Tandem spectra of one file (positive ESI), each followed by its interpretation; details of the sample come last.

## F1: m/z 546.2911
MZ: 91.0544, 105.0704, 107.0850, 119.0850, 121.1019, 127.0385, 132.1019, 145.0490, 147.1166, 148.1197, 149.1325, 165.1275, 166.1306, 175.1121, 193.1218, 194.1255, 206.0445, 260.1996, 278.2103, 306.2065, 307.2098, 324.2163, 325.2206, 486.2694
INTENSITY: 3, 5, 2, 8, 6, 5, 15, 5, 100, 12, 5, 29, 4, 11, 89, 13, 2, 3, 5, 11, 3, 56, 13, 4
ion: -, C8H9+, -, C9H11+, C9H13+, C6H7O3+, C6H14NO2+, C6H9O4+, C11H15+, -, C11H17+, C11H17O+, -, C12H15O+, C12H17O2+, -, -, -, -, C18H28NO3+, -, C18H30NO4+, -, -
Result: Likely formula C26H43NO11 ([M+H]+, ion C26H44NO11+). It comes off at 4.3 min.

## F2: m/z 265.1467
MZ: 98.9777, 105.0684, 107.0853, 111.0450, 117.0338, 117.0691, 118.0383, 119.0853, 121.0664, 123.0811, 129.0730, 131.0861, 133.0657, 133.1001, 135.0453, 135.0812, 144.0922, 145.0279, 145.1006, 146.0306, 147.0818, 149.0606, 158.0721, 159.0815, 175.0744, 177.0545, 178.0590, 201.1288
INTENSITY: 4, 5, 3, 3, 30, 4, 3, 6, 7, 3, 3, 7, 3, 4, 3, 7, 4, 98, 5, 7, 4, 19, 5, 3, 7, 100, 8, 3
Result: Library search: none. No confident formula. Small ions: 145.1006 C11H13+, 131.0861 C10H11+, 119.0853 C9H11+. It comes off at 2.1 min.

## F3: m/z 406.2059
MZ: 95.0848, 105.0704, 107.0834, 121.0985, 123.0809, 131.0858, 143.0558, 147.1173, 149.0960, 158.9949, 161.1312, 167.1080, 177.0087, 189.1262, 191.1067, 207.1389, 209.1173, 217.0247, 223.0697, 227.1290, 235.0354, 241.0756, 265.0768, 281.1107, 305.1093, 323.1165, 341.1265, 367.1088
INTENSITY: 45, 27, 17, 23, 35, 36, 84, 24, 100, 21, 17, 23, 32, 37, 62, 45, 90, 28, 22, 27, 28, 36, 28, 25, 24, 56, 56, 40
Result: Ion formula C18H32NO9+; adduct and structure open. A better scan would help confirm this. It comes off at 3.2 min.

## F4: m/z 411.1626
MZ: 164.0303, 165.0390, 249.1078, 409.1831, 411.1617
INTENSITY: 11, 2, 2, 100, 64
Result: Likely formula C18H28O9 ([M+Na]+, ion C18H28NaO9+). Much of the strong signal is not assigned to this ion. It comes off at 3.2 min.

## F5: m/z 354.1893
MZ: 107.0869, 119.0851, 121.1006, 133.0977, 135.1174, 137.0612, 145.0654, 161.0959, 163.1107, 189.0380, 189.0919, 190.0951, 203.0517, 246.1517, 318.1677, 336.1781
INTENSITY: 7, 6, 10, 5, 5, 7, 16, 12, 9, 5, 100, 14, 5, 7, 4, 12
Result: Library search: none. Tentative formulas, best first: C14H24N7O4+, score 0.20. Losses from the precursor: H2O to 336.1781. Small ions: 135.1174 C10H15+, 133.0977 C5H13N2O2+, 121.1006 C9H13+, 119.0851 C9H11+. It comes off at 3.7 min.

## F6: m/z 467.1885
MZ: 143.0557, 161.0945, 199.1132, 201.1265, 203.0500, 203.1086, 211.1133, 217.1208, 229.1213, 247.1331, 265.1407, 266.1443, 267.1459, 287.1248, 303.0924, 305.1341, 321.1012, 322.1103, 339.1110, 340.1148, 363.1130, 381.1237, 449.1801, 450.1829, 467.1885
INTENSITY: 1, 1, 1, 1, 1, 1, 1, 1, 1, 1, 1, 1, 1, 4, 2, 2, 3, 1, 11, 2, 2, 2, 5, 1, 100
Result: Likely formula C21H32O10 ([M+Na]+, ion C21H32NaO10+). It comes off at 2.0 min.

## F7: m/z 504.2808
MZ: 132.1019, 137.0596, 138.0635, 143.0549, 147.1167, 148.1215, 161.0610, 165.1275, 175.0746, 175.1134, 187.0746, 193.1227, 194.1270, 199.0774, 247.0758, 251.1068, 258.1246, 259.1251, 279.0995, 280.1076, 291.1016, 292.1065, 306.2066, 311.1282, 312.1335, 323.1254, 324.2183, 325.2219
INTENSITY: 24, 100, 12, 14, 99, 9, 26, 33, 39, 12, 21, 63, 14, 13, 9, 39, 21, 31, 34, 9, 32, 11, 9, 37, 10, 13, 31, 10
ion: -, C8H9O2+, -, -, C11H15+, -, -, C11H17O+, C11H11O2+, -, C12H11O2+, C12H17O2+, -, -, C17H11O2+, C17H15O2+, C16H18O3+•, -, -, -, -, -, C18H28NO3+, -, -, -, C18H30NO4+, -
Result: Best ion formula, uncertain: C24H42NO10+. It comes off at 3.8 min.

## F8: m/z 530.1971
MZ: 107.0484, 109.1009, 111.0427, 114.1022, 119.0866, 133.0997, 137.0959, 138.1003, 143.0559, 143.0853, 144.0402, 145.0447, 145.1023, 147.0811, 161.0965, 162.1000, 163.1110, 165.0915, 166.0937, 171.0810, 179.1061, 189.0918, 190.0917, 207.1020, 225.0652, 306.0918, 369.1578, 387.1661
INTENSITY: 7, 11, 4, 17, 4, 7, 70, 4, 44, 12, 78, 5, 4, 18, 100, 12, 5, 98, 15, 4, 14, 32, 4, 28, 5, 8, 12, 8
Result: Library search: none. No confident formula. Small ions: 165.0915 C10H13O2+, 143.0853 C11H11+, 114.1022 C5H12N3+, 109.1009 C8H13+. It comes off at 3.7 min.

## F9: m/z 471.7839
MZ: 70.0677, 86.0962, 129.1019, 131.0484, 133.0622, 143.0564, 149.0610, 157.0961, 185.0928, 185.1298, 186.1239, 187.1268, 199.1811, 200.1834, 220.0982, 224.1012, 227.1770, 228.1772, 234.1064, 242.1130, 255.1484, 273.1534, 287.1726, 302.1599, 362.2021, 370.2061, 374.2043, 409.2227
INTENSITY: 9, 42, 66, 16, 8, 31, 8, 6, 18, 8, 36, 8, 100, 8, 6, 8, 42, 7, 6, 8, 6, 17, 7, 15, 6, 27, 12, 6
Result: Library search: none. No confident formula. Small ions: 86.0962 C5H12N+. Often a marker: 86.0962 (leucine or isoleucine immonium); isomers are possible. It comes off at 3.5 min.

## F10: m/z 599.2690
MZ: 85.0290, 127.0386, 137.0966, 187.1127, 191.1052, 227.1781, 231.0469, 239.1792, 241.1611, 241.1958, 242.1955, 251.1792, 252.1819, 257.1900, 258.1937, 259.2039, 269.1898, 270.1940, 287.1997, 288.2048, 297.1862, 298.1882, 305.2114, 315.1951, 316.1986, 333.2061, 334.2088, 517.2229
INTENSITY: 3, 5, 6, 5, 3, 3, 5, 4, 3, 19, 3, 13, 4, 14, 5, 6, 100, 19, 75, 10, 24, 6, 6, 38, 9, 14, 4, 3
ion: -, C6H7O3+, C9H13O+, C13H15O+, -, -, -, -, -, C18H25+, -, C19H23+, -, C18H25O+, -, -, C19H25O+, -, C19H27O2+, -, C20H25O2+, -, C19H29O3+, C20H27O3+, -, C20H29O4+, -, -
Result: Likely formula C29H42O13 ([M+H]+, ion C29H43O13+). Likely class: Prenol lipids. It comes off at 4.0 min.

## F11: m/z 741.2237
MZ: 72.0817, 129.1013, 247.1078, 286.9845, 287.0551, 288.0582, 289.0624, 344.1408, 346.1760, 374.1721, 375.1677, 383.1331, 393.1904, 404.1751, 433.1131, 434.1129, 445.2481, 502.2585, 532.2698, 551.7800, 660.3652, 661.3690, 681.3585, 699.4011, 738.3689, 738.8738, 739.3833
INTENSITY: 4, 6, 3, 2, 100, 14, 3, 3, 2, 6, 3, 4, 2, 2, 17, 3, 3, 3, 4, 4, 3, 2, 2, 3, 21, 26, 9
ion: -, -, -, -, C15H11O6+, -, -, -, -, -, -, -, -, -, C21H21O10+, -, -, -, -, -, -, -, -, -, -, -, -
Result: [M+H]+ of C33H40O19; a weak lead is Kaempferol-3-Glucoside-2''-Rhamnoside-7-Rhamnoside, CC1OC(Oc2cc(O)c3c(=O)c(OC4OC(CO)C(O)C(O)C4OC4OC(C)C(O)C(O)C4O)c(-c4ccc(O)cc4)oc3c2)C(O)C(O)C1O or something close to it. Likely class: Flavonoids. It comes off at 3.7 min.

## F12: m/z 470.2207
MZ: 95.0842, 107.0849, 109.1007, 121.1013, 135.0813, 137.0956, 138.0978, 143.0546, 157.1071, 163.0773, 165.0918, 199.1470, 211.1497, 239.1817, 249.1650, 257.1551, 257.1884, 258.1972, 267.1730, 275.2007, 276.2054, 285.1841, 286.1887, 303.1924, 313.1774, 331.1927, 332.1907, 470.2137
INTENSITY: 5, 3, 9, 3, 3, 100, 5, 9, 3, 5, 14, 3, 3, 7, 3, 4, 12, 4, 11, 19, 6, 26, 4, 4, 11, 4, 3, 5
ion: -, -, C8H13+, -, -, C9H13O+, -, -, -, -, C10H13O2+, -, -, -, -, -, -, -, -, C18H27O2+, -, C19H25O2+, -, -, -, C17H31O4S+, -, -
Result: Best ion formula, uncertain: C23H36NO7S+. It comes off at 3.8 min.

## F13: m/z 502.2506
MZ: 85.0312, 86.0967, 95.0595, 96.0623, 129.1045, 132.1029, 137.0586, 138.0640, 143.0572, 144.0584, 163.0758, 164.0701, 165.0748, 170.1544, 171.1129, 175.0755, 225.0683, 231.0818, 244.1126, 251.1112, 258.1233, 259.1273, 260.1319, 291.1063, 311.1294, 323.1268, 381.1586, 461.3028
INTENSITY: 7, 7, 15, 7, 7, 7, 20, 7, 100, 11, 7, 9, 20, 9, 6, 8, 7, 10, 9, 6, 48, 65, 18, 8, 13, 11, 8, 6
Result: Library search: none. No confident formula. Small ions: 171.1129 C8H15N2O2+, 170.1544 C10H20NO+, 86.0967 C5H12N+. It comes off at 4.0 min.

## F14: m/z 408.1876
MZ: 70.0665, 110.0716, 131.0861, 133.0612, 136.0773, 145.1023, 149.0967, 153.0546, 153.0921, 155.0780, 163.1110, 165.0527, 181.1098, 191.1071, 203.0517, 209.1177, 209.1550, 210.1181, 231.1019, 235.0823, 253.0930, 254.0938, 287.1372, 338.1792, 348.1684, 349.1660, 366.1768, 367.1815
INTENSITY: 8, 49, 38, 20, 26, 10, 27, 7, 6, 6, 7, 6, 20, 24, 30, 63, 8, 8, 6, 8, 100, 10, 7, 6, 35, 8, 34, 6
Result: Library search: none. No confident formula. Losses from the precursor: C2H2O to 366.1768. Small ions: 153.0546 C8H9O3+, 149.0967 C10H13O+, 131.0861 C10H11+. It comes off at 3.0 min.

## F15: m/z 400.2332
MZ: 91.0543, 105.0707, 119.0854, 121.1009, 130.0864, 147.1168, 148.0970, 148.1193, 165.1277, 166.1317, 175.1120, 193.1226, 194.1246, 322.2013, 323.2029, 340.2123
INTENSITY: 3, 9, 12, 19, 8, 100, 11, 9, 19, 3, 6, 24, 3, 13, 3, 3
ion: -, C8H9+, C9H11+, C9H13+, C6H12NO2+, C11H15+, C6H14NO3+, -, C11H17O+, -, C12H15O+, C12H17O2+, -, C18H28NO4+ loss of C2H6O3, -, -
Result: Likely formula C20H33NO7 ([M+H]+, ion C20H34NO7+). It comes off at 3.8 min.

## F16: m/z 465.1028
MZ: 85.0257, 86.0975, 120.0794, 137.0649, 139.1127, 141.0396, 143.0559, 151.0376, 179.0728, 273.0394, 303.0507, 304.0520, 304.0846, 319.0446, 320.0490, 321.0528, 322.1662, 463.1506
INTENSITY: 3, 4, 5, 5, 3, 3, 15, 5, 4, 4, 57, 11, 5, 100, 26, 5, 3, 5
ion: -, -, -, -, -, -, -, -, -, C14H9O6+, C15H11O7+, -, -, C15H11O8+, -, -, -, -
Result: Ion formula C21H21O12+; adduct and structure open. A better scan would help confirm this. It comes off at 3.8 min.

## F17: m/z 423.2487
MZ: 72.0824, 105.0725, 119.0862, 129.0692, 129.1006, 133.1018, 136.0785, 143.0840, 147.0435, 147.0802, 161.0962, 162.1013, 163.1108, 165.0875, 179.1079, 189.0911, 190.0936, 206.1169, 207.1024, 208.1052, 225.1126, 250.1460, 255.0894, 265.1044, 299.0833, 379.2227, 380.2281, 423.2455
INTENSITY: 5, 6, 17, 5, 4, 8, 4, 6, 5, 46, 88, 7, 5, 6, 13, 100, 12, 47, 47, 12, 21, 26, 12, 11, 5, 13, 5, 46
ion: -, -, C9H11+, C10H9+, -, C10H13+, -, -, C9H7O2+, C10H11O+, C11H13O+, -, -, C5H13N2O4+, -, C12H13O2+, -, C12H16NO2+, C12H15O3+, -, C12H17O4+, -, -, -, -, C20H31N2O5+ loss of C2H4O, -, precursor
Result: Best ion formula, uncertain: C22H35N2O6+. It comes off at 3.3 min.

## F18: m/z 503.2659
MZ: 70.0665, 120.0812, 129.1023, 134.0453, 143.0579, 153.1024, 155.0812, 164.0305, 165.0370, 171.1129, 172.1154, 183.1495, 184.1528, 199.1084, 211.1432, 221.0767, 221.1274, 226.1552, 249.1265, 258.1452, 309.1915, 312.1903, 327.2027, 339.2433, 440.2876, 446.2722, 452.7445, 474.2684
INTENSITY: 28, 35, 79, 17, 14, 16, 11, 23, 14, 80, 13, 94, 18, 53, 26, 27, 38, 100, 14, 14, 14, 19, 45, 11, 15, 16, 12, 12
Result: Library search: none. No confident formula. Small ions: 171.1129 C8H15N2O2+, 153.1024 C8H13N2O+, 129.1023 C6H13N2O+, 120.0812 C8H10N+. Often a marker: 120.0812 (phenylalanine immonium); isomers are possible. It comes off at 3.5 min.

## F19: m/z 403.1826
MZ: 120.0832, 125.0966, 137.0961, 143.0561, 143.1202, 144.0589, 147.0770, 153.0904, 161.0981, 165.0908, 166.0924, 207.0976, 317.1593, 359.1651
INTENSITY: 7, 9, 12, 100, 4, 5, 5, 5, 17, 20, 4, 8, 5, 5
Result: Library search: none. No confident formula. Small ions: 137.0961 C9H13O+, 125.0966 C8H13O+. It comes off at 3.7 min.

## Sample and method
Source given for the study: food metagenome
Acquired on: maXis
Preparation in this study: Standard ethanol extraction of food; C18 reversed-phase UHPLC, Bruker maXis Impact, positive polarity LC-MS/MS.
Run details: extract: ethanol; method: C18 RP-UHPLC, positive polarity, maXis Impact; food item: fava bean from veggie dish; material: food
Study: GFOP - Food - Plate9 complex
